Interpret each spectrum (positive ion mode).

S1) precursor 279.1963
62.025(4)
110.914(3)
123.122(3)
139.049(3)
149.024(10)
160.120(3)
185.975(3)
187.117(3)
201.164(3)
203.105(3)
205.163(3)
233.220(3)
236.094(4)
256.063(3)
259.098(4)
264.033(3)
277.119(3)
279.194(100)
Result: Ion formula probably C17H27O3+. A better scan would help confirm this. Eluted at 6.5 min.

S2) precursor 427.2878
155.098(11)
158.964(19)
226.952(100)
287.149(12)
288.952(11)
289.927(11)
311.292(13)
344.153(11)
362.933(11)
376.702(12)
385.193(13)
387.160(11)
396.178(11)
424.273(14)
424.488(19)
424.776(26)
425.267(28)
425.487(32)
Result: Ion formula probably C27H39O4+. May be an in-source fragment. Eluted at 10.2 min.

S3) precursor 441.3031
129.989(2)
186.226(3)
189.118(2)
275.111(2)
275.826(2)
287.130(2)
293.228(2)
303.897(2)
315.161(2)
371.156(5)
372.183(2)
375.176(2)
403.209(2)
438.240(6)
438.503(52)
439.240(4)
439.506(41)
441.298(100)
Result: Ion formula probably C26H42NaO4+. Eluted at 11.0 min.

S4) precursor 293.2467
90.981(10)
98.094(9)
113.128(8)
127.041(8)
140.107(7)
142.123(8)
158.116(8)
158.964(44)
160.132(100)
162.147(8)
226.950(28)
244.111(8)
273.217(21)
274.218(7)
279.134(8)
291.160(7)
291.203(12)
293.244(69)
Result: Ion formula probably C14H33N2O4+. A better scan would help confirm this. Eluted at 11.2 min.

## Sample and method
Sample origin: Cyanobacteria
Mass spectrometer: maXis
Preparation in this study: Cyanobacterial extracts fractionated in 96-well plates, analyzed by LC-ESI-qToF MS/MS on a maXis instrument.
Method: LC-ESI-qToF MS/MS, maXis
Dataset: Cyanobacteria
MassIVE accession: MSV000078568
